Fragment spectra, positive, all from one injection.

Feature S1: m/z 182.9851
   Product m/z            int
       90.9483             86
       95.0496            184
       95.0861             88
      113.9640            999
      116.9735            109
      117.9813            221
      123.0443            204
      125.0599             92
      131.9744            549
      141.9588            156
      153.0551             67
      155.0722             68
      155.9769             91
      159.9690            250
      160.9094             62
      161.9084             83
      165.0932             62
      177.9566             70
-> Probably not a sample metabolite as such: iron adduct ion, FeC5H7N2O2+. Retention 4 s.

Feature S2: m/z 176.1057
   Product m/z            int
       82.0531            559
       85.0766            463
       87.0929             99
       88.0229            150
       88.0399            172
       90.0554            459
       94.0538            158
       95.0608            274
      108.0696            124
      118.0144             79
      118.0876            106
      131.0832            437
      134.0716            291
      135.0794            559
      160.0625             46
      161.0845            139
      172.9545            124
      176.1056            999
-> No annotation. Retention 8 s.

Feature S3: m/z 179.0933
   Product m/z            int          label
       91.0557             32
       95.0608            200      C5H7N2+
      100.0397            111
      116.0347             49
      119.0492             67
      120.0568             33
      137.0611             31
      137.0822            999      C6H9N4+
      138.0858             65
      147.0441            122
      161.0618             42
      162.0420             39
      179.0951            138
-> Tentative composition C8H11N4O+. Retention 9 s.

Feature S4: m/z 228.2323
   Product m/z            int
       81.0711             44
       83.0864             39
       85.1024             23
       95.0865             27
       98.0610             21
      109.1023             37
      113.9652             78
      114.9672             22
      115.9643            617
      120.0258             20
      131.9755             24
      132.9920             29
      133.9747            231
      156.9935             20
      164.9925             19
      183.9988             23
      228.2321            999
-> Tentative composition C14H30NO+. This spectrum alone may not be enough to confirm it. Retention 9 s.

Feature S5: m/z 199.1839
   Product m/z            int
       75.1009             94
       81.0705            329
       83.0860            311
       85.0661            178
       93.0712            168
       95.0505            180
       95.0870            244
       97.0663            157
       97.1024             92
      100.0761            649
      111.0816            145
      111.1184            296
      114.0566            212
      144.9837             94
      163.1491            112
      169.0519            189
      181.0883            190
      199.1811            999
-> No confident match or formula. Retention 10 s.

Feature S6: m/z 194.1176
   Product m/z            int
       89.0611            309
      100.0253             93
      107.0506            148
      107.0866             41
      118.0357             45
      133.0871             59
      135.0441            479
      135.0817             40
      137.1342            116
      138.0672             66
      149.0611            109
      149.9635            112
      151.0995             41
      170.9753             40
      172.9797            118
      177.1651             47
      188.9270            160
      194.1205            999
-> Mass differences fit C2H7N to 149.0611, C3H9N to 135.0441. Retention 10 s.

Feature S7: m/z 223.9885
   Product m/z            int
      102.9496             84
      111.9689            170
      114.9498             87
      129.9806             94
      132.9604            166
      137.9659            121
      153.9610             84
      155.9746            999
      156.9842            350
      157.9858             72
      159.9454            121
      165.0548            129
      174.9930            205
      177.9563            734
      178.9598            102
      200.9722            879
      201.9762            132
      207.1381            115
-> Reads as inorganic or metal-containing ion. Retention 12 s.

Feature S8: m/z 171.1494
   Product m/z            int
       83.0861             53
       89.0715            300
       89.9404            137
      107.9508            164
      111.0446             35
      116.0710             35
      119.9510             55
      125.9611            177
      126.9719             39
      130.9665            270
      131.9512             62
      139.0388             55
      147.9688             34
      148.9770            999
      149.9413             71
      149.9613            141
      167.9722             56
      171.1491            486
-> Tentative composition C9H19N2O+. This scan alone may not settle the call. Much of the strong signal is not assigned to this ion. Retention 13 s.

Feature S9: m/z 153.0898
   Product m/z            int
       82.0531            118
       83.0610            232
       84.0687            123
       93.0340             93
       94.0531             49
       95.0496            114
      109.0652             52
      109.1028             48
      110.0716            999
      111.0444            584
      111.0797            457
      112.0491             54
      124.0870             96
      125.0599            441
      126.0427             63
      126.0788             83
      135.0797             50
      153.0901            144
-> Mass differences fit C2H4 to 125.0599, C2H2O to 111.0797. Small ions: 125.0599 C7H9O2+, 124.0870 C6H10N3+, 111.0444 C6H7O2+, 109.0652 C7H9O+, 95.0496 C6H7O+, 93.0340 C6H5O+, 83.0610 C4H7N2+. Retention 15 s.

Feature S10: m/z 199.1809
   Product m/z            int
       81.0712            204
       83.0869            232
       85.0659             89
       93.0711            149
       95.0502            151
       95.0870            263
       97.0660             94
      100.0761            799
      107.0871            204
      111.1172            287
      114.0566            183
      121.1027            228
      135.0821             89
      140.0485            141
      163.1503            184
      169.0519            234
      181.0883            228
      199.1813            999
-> Tentative composition C11H23N2O+. This spectrum alone may not be enough to confirm it. Retention 16 s.

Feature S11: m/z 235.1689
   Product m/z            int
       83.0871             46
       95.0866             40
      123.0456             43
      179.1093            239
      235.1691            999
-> Tentative composition C15H23O2+. Retention 22 s.

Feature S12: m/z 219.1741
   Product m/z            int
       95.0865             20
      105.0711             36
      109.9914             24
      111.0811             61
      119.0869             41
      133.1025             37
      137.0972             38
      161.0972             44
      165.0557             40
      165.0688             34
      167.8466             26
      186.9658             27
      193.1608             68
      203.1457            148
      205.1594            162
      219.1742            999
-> Tentative composition C15H23O+. Retention 27 s.

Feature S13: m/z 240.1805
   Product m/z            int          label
       89.0602            412      C4H9O2+
      107.0706             48     C4H11O3+
      133.0860            263
      136.0757             47
      151.0966             58     C6H15O4+
      177.1122             58     C8H17O4+
      182.1175             55
      195.1227            999     C8H19O5+
      196.1257            105
-> Likely 3,6,9,12-Tetraoxatetradecan-1-ol, CCOCCOCCOCCOCCO (C10H22O5, [M+NH4]+). Retention 33 s.
Ranked candidates for C10H22O5 [M+NH4]+: 3,6,9,12-Tetraoxatetradecan-1-ol, CCOCCOCCOCCOCCO (0.72) | none of these (0.28)

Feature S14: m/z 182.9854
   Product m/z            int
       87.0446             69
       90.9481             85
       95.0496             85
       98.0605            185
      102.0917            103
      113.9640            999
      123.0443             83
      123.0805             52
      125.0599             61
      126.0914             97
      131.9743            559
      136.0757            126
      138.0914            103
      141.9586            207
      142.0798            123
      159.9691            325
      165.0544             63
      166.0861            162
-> Probably not a sample metabolite as such: iron adduct ion, FeC5H7N2O2+. This scan alone may not settle the call. Retention 47 s.

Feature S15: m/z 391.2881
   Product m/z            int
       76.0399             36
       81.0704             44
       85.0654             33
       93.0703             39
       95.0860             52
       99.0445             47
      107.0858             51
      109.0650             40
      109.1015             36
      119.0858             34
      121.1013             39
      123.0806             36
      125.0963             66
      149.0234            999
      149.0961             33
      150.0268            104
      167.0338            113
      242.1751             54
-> Small ions: 125.0963 C8H13O+, 107.0858 C8H11+, 95.0860 C7H11+. Formula candidates: C21H43O4S+ (score 0.24, explains 85%). Retention 211 s.

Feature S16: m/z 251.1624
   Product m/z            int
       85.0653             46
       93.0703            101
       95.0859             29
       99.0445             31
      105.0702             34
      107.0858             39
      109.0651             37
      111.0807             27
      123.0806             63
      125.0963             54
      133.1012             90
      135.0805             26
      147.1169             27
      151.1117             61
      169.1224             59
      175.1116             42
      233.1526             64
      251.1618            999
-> Mass differences fit H2O to 233.1526. Small ions: 147.1169 C11H15+, 133.1012 C10H13+, 125.0963 C8H13O+, 111.0807 C7H11O+, 99.0445 C5H7O2+, 95.0859 C7H11+, 85.0653 C5H9O+. Formula candidates: C13H24NaO3+ (score 0.13, explains 96%). Retention 216 s.

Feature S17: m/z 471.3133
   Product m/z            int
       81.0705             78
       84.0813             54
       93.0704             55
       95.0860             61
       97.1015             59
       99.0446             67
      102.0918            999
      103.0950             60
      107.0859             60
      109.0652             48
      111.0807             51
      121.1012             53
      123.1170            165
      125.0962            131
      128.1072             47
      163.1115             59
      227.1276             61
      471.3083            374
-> Small ions: 125.0962 C8H13O+, 123.1170 C9H15+, 121.1012 C9H13+, 111.0807 C7H11O+, 107.0859 C8H11+, 102.0918 C5H12NO+, 99.0446 C5H7O2+, 97.1015 C7H13+, 95.0860 C7H11+, 93.0704 C7H9+, 84.0813 C5H10N+, 81.0705 C6H9+. Retention 235 s.

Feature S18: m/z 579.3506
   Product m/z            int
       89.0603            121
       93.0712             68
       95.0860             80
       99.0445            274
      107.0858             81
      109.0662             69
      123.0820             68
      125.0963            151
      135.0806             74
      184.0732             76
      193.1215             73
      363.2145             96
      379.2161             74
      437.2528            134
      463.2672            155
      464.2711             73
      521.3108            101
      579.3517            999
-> Tentative composition C32H51O9+. This scan alone may not settle the call. Retention 258 s.

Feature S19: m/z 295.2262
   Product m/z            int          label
       81.0705            205        C6H9+
       85.0654            106       C5H9O+
       93.0704            182        C7H9+
       95.0860            244       C7H11+
       99.0810            125      C6H11O+
      107.0859            247       C8H11+
      109.1015            189       C8H13+
      121.1014            243       C9H13+
      123.0807            114      C8H11O+
      125.0963            152      C8H13O+
      133.0649            107       C9H9O+
      135.1169            189      C10H15+
      149.1326            120      C11H17+
      171.1380            140    C10H19O2+
      177.1638            273      C13H21+
      211.0753            999
      212.0787            195
      277.2160            345    C18H29O2+
-> Likely formula C18H30O3 ([M+H]+, ion C18H31O3+). Retention 260 s.

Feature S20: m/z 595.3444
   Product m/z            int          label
       81.0711            318
       83.0863            351       C6H11+
       89.0602            853      C4H9O2+
       93.0704            374        C7H9+
       95.0497            346       C6H7O+
       95.0861            426       C7H11+
       97.1016            500       C7H13+
       99.0445            431      C5H7O2+
      107.0859            516       C8H11+
      109.0650            355       C7H9O+
      109.1015            376       C8H13+
      123.0806            468      C8H11O+
      125.0963            999      C8H13O+
      133.0860            384     C6H13O3+
      189.1146            476   C12H15NO+•
      209.0820            341    C11H13O4+
      227.1272            386    C12H19O4+
      379.2097            353  C16H31N2O8+
-> Tentative composition C27H51N2O12+. Another ion of the same compound would help confirm this. Retention 268 s.

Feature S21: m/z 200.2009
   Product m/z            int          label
       81.0704             16        C6H9+
       83.0862             20       C6H11+
       88.0762            126     C4H10NO+
       95.0860             16       C7H11+
       97.0658              8       C6H9O+
       97.1027             15
      100.0761             16     C5H10NO+
      102.0917             78     C5H12NO+
      109.1014             29       C8H13+
      114.0565             14
      116.1072             23     C6H14NO+
      127.1119             17      C8H15O+
      128.9509             18
      145.1024              9
      146.9613             16
      158.9628              8
      159.1189             12
      200.2008            999 C12H26NO+ precursor
-> [M+H]+ of C12H25NO; probably Dodecanamide, CCCCCCCCCCCC(N)=O or a near isomer. Retention 308 s.
Ranked candidates for C12H25NO [M+H]+: Dodecanamide, CCCCCCCCCCCC(N)=O (0.73) | none of these (0.27)

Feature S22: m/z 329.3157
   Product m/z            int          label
       95.0859             30
      119.0493             40
      149.0597             84
      163.0752            106
      268.2633            999    C17H34NO+
      269.2665            229
      329.3160            128 C19H41N2O2+ precursor
-> Likely formula C19H40N2O2 ([M+H]+, ion C19H41N2O2+). Retention 311 s.
Ranked candidates for C19H40N2O2 [M+H]+: N,N-dimethyl-3-(tetradecanoylamino)propan-1-amine oxide, CCCCCCCCCCCCCC(=O)NCCC[N+](C)(C)[O-] (0.29) | none of these (0.71)

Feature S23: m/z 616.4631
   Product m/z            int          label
       83.0861             31
       85.1017            234       C6H13+
       87.0446             84      C4H7O2+
       89.0602            999      C4H9O2+
       90.0635             46
      117.0912             83     C6H13O2+
      133.0860            548     C6H13O3+
      134.0893             37
      141.1637             34
      177.1120            200     C8H17O4+
      185.1901             39
      221.1380             41    C10H21O5+
      229.2161             94    C14H29O2+
      273.2423             58    C16H33O3+
      599.4358             68   C30H63O11+
      600.4397             33
      616.4628             34 C30H66NO11+ precursor
-> Tentatively CCCCCCCCCCOCCOCCOCCOCCOCCOCCOCCOCCOCCOCCO or a related isomer (C30H62O11, [M+NH4]+). Class: Organooxygen compounds. Retention 314 s.
Ranked candidates for C30H62O11 [M+NH4]+: CCCCCCCCCCOCCOCCOCCOCCOCCOCCOCCOCCOCCOCCO (0.42) | none of these (0.58)

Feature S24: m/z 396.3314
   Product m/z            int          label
       83.0861             46       C6H11+
       85.1017            253       C6H13+
       89.0602            999      C4H9O2+
       90.0635             49
      107.0706             32
      133.0859            535     C6H13O3+
      134.0892             47
      141.1636             34
      151.0965             42     C6H15O4+
      177.1120            115     C8H17O4+
      185.1899             36
      229.2160             69
      239.1486            211    C10H23O6+
      379.3052            354    C20H43O6+
      380.3085             99
-> Tentatively 2-[2-[2-[2-(2-decoxyethoxy)ethoxy]ethoxy]ethoxy]ethanol, CCCCCCCCCCOCCOCCOCCOCCOCCO or a related isomer (C20H42O6, [M+NH4]+). Retention 316 s.
Ranked candidates for C20H42O6 [M+NH4]+: 2-[2-[2-[2-(2-decoxyethoxy)ethoxy]ethoxy]ethoxy]ethanol, CCCCCCCCCCOCCOCCOCCOCCOCCO (0.51) | CCCCC(C)CCCCOCCOCCOCCOCCOCCO (0.06) | CCCCCCC(C)CCOCCOCCOCCOCCOCCO (0.05) | CC(C)CCCCCCCOCCOCCOCCOCCOCCO (0.04) | CCCCCC(C)CCCOCCOCCOCCOCCOCCO (0.04) | none of these (0.30)

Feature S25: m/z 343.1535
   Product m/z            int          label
      105.0338            721       C7H5O+
      106.0371             64
      163.0752            999    C10H11O2+
      164.0785            133
-> Tentatively Di(propylene glycol) dibenzoate, CC(COCC(C)OC(=O)c1ccccc1)OC(=O)c1ccccc1 (C20H22O5, [M+H]+). Retention 317 s.
Ranked candidates for C20H22O5 [M+H]+: Di(propylene glycol) dibenzoate, CC(COCC(C)OC(=O)c1ccccc1)OC(=O)c1ccccc1 (0.61) | 2-(2-benzoyloxypropoxy)propyl benzoate, CC(COC(=O)c1ccccc1)OCC(C)OC(=O)c1ccccc1 (0.11) | 3-(3-benzoyloxypropoxy)propyl benzoate, O=C(OCCCOCCCOC(=O)c1ccccc1)c1ccccc1 (0.10) | 2-(1-benzoyloxypropan-2-yloxy)propyl benzoate, CC(COC(=O)c1ccccc1)OC(C)COC(=O)c1ccccc1 (0.09) | none of these (0.09)

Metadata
Species: Homo sapiens
Acquired on: Q Exactive
Preparation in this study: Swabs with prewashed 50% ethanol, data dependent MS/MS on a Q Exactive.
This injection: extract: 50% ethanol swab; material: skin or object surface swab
Project: MS Group 4 Person 4.1 through 4.4
